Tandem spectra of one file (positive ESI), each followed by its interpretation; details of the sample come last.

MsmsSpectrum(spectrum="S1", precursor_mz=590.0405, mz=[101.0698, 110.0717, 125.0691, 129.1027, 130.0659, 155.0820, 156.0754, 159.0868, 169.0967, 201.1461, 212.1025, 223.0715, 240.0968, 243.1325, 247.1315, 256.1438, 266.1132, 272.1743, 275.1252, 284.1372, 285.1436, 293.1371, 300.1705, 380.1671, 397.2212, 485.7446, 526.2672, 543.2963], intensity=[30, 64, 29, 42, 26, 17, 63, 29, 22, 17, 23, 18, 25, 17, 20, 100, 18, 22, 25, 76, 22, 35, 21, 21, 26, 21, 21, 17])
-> Low-mass fragments fit 130.0659 C9H8N+, 101.0698 C4H9N2O+. Retention 4.5 min.

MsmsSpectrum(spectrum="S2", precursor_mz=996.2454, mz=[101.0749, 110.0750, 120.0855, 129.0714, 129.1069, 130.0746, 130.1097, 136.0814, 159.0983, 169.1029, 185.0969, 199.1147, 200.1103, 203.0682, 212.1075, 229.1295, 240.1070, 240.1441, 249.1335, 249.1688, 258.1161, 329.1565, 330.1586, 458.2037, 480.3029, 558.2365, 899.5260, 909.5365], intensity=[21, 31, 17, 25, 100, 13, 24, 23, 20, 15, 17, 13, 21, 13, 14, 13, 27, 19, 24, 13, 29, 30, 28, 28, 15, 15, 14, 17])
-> Unknown. Retention 5.4 min.

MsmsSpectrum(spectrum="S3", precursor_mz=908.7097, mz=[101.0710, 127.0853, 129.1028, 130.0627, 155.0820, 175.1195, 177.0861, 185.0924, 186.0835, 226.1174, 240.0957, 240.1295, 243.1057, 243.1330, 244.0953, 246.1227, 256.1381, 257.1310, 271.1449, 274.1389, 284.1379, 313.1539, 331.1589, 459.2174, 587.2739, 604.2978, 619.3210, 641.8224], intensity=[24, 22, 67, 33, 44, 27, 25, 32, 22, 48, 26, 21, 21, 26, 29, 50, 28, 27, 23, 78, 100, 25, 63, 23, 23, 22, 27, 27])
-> Low-mass fragments fit 101.0710 C4H9N2O+. Retention 4.8 min.

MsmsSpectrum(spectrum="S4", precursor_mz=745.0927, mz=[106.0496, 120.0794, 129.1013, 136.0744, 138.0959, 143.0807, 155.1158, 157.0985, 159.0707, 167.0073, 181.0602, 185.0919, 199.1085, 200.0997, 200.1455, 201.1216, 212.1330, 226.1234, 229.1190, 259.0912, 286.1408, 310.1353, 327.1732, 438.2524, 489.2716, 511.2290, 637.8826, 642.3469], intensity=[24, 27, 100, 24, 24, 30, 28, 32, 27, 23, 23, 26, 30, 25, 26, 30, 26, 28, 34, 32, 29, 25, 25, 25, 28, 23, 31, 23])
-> Low-mass fragments fit 106.0496 C3H8NO3+. Retention 4.7 min.

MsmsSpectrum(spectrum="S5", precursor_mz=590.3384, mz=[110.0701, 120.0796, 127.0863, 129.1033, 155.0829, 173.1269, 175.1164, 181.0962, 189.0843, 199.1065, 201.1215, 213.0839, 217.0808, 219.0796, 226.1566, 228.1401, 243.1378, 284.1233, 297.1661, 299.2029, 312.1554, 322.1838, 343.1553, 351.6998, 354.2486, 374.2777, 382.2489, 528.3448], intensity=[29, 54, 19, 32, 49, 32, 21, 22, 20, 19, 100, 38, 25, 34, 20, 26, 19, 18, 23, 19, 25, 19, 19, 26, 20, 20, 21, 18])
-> Unknown. Retention 4.4 min.

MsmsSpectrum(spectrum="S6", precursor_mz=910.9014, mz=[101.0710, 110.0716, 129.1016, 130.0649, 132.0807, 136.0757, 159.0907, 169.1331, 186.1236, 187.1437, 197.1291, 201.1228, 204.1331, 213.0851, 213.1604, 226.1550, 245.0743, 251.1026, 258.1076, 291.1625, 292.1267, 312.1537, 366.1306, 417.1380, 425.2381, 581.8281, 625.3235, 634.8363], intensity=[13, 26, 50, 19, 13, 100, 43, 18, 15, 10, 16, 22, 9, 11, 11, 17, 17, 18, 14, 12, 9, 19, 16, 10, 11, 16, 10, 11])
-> Low-mass fragments fit 132.0807 C9H10N+, 130.0649 C9H8N+, 101.0710 C4H9N2O+. Retention 5.4 min.

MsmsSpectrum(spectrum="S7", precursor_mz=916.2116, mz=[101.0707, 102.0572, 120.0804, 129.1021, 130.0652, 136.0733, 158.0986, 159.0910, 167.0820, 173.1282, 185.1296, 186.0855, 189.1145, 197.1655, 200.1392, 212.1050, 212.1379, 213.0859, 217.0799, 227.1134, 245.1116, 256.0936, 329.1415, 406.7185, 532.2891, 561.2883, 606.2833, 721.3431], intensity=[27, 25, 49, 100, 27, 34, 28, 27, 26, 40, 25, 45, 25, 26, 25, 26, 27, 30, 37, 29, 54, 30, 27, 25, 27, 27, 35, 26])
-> Low-mass fragments fit 130.0652 C9H8N+, 101.0707 C4H9N2O+. Retention 5.8 min.

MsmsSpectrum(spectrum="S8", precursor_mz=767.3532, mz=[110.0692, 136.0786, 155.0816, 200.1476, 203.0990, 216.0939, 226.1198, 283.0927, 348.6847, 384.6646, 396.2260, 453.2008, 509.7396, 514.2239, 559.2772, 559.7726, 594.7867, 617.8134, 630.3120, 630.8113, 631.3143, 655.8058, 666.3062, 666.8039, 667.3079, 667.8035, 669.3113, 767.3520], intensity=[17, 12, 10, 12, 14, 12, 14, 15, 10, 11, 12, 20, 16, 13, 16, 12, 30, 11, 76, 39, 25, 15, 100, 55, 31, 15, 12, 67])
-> Unknown. Retention 4.3 min.

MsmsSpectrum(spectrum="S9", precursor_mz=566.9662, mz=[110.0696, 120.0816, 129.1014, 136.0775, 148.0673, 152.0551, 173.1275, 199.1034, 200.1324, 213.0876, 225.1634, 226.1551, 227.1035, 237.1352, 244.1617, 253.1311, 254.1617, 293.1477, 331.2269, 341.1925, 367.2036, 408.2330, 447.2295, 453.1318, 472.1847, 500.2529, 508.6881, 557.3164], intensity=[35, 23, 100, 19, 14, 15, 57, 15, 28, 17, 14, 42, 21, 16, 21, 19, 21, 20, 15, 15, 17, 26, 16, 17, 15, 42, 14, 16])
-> Unknown. Retention 4.1 min.

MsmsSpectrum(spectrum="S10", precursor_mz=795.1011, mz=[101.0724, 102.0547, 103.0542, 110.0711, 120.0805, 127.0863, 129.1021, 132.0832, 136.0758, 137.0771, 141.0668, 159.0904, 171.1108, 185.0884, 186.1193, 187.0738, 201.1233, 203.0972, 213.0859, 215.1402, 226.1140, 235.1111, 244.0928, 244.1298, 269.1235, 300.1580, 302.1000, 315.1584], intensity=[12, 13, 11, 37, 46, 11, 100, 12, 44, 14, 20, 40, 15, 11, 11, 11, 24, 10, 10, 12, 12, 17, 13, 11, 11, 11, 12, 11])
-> Low-mass fragments fit 103.0542 C8H7+, 102.0547 C4H8NO2+. Retention 5.9 min.

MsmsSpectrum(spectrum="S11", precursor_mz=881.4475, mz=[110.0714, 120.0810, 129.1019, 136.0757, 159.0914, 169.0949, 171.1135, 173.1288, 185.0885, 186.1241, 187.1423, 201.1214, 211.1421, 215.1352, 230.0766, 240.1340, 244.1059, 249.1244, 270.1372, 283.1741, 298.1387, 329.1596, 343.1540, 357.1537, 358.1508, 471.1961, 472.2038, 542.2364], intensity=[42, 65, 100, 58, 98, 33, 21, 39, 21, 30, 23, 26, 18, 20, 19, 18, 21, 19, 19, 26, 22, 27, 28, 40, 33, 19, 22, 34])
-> Unassigned. Retention 5.9 min.

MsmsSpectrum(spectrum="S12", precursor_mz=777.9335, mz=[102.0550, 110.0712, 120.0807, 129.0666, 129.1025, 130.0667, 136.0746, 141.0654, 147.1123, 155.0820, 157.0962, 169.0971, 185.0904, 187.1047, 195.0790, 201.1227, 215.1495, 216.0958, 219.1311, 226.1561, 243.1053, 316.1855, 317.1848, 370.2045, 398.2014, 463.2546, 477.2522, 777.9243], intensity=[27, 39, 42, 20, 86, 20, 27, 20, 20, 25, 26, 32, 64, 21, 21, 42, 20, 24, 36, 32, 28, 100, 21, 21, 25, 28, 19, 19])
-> Low-mass fragments fit 102.0550 C4H8NO2+. Retention 5.0 min.

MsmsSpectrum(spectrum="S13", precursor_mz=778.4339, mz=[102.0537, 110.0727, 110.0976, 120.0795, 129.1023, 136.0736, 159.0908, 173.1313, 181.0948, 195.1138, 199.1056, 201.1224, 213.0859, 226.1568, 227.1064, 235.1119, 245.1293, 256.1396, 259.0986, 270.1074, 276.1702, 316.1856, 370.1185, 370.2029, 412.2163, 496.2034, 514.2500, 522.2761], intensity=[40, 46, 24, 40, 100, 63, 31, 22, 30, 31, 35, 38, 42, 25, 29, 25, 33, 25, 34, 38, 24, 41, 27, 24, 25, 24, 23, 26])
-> Low-mass fragments fit 110.0976 C7H12N+, 102.0537 C4H8NO2+. Retention 5.0 min.

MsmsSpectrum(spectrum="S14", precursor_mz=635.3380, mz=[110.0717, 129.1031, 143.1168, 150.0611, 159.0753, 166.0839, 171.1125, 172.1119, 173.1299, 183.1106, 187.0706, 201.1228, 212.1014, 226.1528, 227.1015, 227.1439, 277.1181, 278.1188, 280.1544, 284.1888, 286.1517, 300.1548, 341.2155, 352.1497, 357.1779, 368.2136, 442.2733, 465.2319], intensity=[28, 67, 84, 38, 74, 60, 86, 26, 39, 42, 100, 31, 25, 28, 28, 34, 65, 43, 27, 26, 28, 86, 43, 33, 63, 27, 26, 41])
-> C30H47N6O9+; most likely C30H46N6O9 as [M+H]+. No structure assigned. This scan alone may not settle the call. (p = 0.86). Retention 5.0 min.
Annotated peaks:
  110.0717 C5H8N3+
  143.1168 C7H15N2O+
  159.0753 C6H11N2O3+
  171.1125 C8H15N2O2+
  172.1119 C12H14N+
  187.0706 C7H11N2O4+
  201.1228 C9H17N2O3+
  227.1015 C10H15N2O4+
  227.1439 C16H19O+
  278.1188 C18H16NO2+
  300.1548 C13H22N3O5+
  352.1497 C16H22N3O6+
  368.2136 C13H30N5O7+
  442.2733 C18H40N3O9+ loss of C12H7N3

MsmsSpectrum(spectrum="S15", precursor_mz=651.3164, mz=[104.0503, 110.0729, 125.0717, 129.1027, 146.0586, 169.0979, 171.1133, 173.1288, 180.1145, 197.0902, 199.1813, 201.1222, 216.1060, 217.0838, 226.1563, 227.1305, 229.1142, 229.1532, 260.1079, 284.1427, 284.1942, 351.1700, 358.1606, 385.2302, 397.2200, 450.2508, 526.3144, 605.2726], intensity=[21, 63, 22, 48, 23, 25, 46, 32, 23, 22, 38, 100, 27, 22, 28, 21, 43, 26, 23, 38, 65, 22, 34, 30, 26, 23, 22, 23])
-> Neutral losses: C2H6O to 605.2726. Low-mass fragments fit 125.0717 C6H9N2O+, 104.0503 C7H6N+. Retention 4.8 min.

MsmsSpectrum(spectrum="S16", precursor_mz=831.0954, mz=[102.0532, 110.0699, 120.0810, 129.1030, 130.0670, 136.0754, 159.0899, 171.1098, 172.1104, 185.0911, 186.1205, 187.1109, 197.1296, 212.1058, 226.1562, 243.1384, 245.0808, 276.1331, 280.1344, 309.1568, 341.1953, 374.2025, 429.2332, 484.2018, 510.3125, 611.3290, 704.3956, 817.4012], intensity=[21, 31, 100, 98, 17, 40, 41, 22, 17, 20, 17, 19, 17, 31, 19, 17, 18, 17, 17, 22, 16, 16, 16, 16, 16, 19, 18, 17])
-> Unknown. Retention 5.9 min.

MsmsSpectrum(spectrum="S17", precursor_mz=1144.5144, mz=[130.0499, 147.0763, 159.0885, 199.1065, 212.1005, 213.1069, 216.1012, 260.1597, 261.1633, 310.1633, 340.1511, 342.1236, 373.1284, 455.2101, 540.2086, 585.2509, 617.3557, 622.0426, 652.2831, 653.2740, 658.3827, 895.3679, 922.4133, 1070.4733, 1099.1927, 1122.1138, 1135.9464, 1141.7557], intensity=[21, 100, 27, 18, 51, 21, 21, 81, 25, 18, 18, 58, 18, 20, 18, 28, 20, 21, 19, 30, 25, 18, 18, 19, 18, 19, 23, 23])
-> Low-mass fragments fit 130.0499 C5H8NO3+. Retention 5.0 min.

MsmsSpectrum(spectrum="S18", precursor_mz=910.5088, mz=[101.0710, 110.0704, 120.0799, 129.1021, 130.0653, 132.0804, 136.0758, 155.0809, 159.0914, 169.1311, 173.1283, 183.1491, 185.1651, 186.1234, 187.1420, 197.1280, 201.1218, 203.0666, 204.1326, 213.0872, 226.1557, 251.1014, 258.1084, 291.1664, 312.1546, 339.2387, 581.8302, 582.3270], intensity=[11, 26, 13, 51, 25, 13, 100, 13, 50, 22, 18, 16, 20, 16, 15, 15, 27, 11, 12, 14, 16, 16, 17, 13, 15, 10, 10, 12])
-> Low-mass fragments fit 132.0804 C9H10N+, 130.0653 C9H8N+, 101.0710 C4H9N2O+. Retention 5.5 min.

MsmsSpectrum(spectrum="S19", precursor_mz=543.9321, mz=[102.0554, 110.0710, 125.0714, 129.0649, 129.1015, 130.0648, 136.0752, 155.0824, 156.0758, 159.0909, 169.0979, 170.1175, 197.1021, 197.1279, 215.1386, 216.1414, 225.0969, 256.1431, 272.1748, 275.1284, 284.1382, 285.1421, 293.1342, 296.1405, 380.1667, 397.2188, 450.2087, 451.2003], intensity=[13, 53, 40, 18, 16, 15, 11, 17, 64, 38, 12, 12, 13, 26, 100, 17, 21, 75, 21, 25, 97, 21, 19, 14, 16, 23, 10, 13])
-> Low-mass fragments fit 130.0648 C9H8N+, 102.0554 C4H8NO2+. Retention 4.3 min.

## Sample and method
Organism: Homo sapiens
Acquired on: maXis
Preparation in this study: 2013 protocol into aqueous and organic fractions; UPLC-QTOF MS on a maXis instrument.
Method: aqueous extract, maXis
Material: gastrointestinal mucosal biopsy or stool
Title: Human dataset
